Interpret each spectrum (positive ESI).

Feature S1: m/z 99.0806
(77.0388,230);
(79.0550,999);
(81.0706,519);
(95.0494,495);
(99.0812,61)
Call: C6H11O+; most likely C6H10O as [M+H]+. No structure assigned. Eluted at 3.3 min.

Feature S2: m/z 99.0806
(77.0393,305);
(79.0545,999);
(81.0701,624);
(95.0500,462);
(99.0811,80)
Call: C6H11O+; most likely C6H10O as [M+H]+. No structure assigned. Eluted at 3.1 min.

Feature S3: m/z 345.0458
(51.0396,43);
(81.0342,999) [C5H5O+];
(109.0899,31);
(200.9934,84) [C5H7NaO5P+];
(231.7844,37);
(286.7766,45)
Call: [M+Na]+ of C10H15N2O8P; best candidate, uncertain: Thymidine 5'-monophosphate, Cc1cn(C2CC(O)C(COP(=O)(O)O)O2)c(=O)nc1O. Eluted at 3.3 min.
Possible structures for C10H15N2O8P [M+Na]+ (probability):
Thymidine 5'-monophosphate, Cc1cn(C2CC(O)C(COP(=O)(O)O)O2)c(=O)nc1O, p=61%
not listed, p=39%

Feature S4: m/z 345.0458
(81.0338,999) [C5H5O+];
(121.0267,53) [C5H6NaO2+];
(149.0333,33);
(200.9941,101)
Call: Likely Thymidine 5'-monophosphate, Cc1cn(C2CC(O)C(COP(=O)(O)O)O2)c(=O)nc1O or a close isomer (C10H15N2O8P, [M+Na]+). Likely class: Pyrimidine nucleotides. Eluted at 3.3 min.
Possible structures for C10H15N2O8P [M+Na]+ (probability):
Thymidine 5'-monophosphate, Cc1cn(C2CC(O)C(COP(=O)(O)O)O2)c(=O)nc1O, p=50%
not listed, p=50%

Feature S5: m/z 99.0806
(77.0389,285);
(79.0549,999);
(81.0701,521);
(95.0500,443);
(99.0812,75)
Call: C6H11O+; most likely C6H10O as [M+H]+. No structure assigned. Eluted at 3.1 min.

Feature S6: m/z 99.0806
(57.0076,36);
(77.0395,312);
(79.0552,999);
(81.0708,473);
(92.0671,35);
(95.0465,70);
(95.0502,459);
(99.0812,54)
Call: C6H11O+; most likely C6H10O as [M+H]+. No structure assigned. Eluted at 3.0 min.

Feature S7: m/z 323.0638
(81.0342,999) [C5H5O+];
(82.0375,24);
(127.0506,101) [C5H7N2O2+]
Call: Likely Thymidine 5'-monophosphate, Cc1cn(C2CC(O)C(COP(=O)(O)O)O2)c(=O)nc1O or a close isomer (C10H15N2O8P, [M+H]+). Eluted at 3.3 min.
Possible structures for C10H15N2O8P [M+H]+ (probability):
Thymidine 5'-monophosphate, Cc1cn(C2CC(O)C(COP(=O)(O)O)O2)c(=O)nc1O, p=49%
Cc1cn(C2CC(OP(=O)(O)O)C(CO)O2)c(=O)[nH]c1=O, p=4%
not listed, p=47%

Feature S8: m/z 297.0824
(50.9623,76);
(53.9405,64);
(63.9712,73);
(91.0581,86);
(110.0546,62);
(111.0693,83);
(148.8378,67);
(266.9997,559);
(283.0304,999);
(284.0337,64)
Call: Likely iron adduct ion: FeC10H25O4S+. Eluted at 3.0 min.

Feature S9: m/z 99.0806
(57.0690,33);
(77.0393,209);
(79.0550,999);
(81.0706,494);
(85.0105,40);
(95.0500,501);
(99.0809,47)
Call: C6H11O+; most likely C6H10O as [M+H]+. No structure assigned. Eluted at 3.4 min.

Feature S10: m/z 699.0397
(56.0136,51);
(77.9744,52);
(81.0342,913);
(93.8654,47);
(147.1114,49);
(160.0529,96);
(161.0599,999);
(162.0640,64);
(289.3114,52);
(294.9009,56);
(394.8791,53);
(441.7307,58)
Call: Low-mass fragments fit 81.0342 C5H5O+, 56.0136 C2H2NO+. No confident formula. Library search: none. Eluted at 3.2 min.

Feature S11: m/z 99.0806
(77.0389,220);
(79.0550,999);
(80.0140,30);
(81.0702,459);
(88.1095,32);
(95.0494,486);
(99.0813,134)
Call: C6H11O+; most likely C6H10O as [M+H]+. No structure assigned. Eluted at 3.3 min.

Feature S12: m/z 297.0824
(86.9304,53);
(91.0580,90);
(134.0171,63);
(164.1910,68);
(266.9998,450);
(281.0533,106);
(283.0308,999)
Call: Likely iron adduct ion: FeC10H25O4S+. Eluted at 3.2 min.

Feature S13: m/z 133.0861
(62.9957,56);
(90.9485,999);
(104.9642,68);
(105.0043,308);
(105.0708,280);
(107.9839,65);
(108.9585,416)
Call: Best ion formula, uncertain: C6H13O3+. May be an in-source fragment. Some main peaks are unassigned, so the spectrum may be mixed. Eluted at 3.3 min.

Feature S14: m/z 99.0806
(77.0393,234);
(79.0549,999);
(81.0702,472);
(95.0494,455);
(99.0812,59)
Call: C6H11O+; most likely C6H10O as [M+H]+. No structure assigned. Eluted at 3.5 min.

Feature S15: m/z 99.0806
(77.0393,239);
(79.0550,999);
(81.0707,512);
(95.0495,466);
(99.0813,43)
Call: C6H11O+; most likely C6H10O as [M+H]+. No structure assigned. Eluted at 3.2 min.

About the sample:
MS platform: Thermo Fusion
Sample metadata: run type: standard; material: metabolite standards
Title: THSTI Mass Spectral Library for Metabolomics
